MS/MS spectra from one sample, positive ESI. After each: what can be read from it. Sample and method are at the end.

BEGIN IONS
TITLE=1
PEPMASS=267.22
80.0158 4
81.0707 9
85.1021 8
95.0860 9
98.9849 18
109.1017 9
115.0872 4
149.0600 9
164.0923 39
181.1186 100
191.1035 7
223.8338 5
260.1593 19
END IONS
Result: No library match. No confident formula. It comes off at 375 s.

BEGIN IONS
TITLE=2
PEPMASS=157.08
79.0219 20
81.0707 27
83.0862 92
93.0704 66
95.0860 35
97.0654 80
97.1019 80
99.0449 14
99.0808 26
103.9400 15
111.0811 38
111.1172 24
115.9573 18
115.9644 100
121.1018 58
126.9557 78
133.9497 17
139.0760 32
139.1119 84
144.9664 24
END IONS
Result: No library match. No confident formula. Low-mass fragments fit 121.1018 C9H13+, 97.1019 C7H13+, 95.0860 C7H11+, 93.0704 C7H9+, 83.0862 C6H11+, 81.0707 C6H9+. It comes off at 380 s.

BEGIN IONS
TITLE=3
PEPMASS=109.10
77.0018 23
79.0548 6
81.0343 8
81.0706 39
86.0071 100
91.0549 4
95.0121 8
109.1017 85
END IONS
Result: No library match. No confident formula. Low-mass fragments fit 81.0706 C6H9+, 79.0548 C6H7+. It comes off at 388 s.

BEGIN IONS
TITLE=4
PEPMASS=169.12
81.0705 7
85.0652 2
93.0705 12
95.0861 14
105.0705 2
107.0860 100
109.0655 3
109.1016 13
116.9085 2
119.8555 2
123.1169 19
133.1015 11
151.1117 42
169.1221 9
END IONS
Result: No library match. No confident formula. Low-mass fragments fit 95.0861 C7H11+, 93.0705 C7H9+. It comes off at 382 s.

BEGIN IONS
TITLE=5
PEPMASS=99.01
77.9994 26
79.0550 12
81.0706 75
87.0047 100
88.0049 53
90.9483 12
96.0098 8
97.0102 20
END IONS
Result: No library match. No confident formula. It comes off at 381 s.

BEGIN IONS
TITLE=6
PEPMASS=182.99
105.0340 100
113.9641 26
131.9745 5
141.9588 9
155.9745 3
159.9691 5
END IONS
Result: Reads as inorganic or metal-containing ion. Confidence 0.80. It comes off at 374 s.

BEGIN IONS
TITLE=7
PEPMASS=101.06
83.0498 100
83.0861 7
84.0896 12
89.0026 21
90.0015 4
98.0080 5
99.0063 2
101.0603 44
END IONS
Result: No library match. No confident formula. Low-mass fragments fit 83.0498 C5H7O+. It comes off at 374 s.

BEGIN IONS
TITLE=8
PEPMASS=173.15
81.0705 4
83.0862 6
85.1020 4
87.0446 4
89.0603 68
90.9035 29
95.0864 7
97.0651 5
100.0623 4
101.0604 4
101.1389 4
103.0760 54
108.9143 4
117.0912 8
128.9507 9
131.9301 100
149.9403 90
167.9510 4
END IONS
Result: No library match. No confident formula. It comes off at 374 s.

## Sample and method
Acquired on: Q Exactive
Run details: material: mixture of 137 standard compounds; run type: standard; method: Q Exactive; dose: 100 nM
Project: 137 Standarts QE No Background
Repository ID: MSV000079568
